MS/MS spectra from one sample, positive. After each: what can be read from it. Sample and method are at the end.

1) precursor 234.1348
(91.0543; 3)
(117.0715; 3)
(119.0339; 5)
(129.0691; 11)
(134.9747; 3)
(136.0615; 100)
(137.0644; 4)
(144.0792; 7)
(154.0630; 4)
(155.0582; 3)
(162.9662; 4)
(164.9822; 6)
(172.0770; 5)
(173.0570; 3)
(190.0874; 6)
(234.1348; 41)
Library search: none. Tentative formulas, best first: C11H16N5O+ (score 0.18, explains 38%). Fragments with one fitting formula: 136.0615 C5H6N5+. Often a marker: 136.0615 (protonated adenine); isomers are possible. Observed at 47 s.

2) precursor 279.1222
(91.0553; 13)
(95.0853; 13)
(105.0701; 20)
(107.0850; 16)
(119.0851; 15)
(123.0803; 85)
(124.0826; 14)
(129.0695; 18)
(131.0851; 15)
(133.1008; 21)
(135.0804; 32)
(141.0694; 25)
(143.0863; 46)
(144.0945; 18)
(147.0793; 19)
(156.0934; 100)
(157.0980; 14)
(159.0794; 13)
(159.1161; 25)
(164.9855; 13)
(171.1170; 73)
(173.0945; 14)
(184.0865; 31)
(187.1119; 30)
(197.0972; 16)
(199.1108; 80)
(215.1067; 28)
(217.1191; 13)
C15H19O5+; most likely C15H18O5 as [M+H]+. No structure assigned. Estimated probability 0.90. Observed at 112 s.
Peaks: 95.0853 C7H11+; 105.0701 C8H9+; 107.0850 C8H11+; 119.0851 C9H11+; 123.0803 C8H11O+; 129.0695 C10H9+; 131.0851 C10H11+; 133.1008 C10H13+; 135.0804 C9H11O+; 141.0694 C11H9+; 147.0793 C10H11O+; 156.0934 C12H12+•; 159.0794 C11H11O+; 159.1161 C12H15+; 171.1170 C13H15+; 187.1119 C13H15O+ (C2H4O4 lost); 199.1108 C14H15O+ (CH4O4 lost); 215.1067 C14H15O2+ (CH2O2 + H2O lost)

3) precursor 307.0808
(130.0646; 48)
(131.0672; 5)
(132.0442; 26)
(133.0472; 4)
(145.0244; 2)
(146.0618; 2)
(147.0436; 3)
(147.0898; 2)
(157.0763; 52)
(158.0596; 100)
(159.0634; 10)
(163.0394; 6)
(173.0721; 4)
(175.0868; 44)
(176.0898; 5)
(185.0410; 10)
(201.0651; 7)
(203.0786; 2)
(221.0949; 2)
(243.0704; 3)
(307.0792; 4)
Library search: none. No formula scored well. Fragments with one fitting formula: 157.0763 C10H9N2+, 130.0646 C9H8N+. Often a marker: 130.0646 (indole methylene); isomers are possible. Observed at 132 s.

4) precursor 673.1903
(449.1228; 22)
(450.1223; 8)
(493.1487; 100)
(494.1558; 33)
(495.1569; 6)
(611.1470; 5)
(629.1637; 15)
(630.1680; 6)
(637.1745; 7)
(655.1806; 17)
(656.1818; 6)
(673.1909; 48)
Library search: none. Tentative formulas, best first: C40H35O6P2+ (score 0.87, explains 89%). If right, neutral C40H34O6P2, [M+H]+. Under C40H35O6P2+: assigned ions: 655.1806 C40H33O5P2+, 629.1637 C38H31O5P2+. Observed at 182 s.

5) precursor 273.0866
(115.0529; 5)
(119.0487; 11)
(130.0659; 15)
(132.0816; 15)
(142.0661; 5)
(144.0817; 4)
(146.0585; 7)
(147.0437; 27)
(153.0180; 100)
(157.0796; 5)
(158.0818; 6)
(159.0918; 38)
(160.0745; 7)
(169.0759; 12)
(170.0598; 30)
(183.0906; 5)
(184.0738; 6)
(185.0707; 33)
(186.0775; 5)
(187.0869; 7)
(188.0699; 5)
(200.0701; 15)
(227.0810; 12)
[M+H-H2O]+ of C14H14N2O5; a weak lead is Malonyltryptophan, O=C(O)CC(=O)NC(Cc1c[nH]c2ccccc12)C(=O)O or something close to it. Another ion of the same compound would help confirm this. Estimated probability 0.55. Observed at 188 s.
Peaks: 119.0487 C8H7O+; 147.0437 C9H7O2+; 153.0180 C7H5O4+; 159.0918 C10H11N2+; 160.0745 C10H10NO+; 169.0759 C11H9N2+; 170.0598 C11H8NO+; 183.0906 C12H11N2+ (C2H2O4 lost); 185.0707 C11H9N2O+ (C3H4O3 lost); 187.0869 C11H11N2O+ (C3H2O3 lost); 188.0699 C11H10NO2+ (C3H3NO2 lost); 200.0701 C12H10NO2+ (C2H3NO2 lost); 227.0810 C13H11N2O2+ (CH2O2 lost)

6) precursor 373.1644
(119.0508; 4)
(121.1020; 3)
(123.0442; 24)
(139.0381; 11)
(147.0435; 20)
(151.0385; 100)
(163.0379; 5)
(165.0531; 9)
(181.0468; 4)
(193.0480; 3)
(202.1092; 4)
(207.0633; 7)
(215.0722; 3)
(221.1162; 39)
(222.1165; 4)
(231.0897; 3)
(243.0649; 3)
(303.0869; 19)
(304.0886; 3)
C21H25O6+; most likely C21H24O6 as [M+H]+. No structure assigned. Estimated probability 0.73. Observed at 225 s.
Peaks: 123.0442 C7H7O2+; 139.0381 C7H7O3+; 147.0435 C9H7O2+; 151.0385 C8H7O3+; 163.0379 C9H7O3+; 221.1162 C13H17O3+; 303.0869 C16H15O6+ (C5H10 lost)

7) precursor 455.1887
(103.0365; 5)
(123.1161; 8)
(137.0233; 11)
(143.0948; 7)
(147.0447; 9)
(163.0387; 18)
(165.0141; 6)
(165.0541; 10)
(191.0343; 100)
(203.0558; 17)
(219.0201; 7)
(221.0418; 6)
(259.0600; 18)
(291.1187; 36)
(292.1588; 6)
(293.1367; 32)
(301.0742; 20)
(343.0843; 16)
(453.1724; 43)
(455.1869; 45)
C20H32NaO10+; most likely C20H32O10 as [M+Na]+. No structure assigned. A better scan would help confirm this. Estimated probability 0.89. Observed at 225 s.
Peaks: 123.1161 C9H15+; 137.0233 C7H5O3+; 147.0447 C9H7O2+; 163.0387 C9H7O3+; 165.0541 C9H9O3+; 191.0343 C10H7O4+; 221.0418 C9H10NaO5+; 291.1187 C14H20NaO5+; 293.1367 C16H21O5+; 455.1869 precursor

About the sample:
Source given for the study: food metagenome
Acquired on: maXis
Extract: ethanol
Method: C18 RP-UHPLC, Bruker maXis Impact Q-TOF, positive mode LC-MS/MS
Material: food and beverage
Study: Global Foodomics dataset 3500
Repository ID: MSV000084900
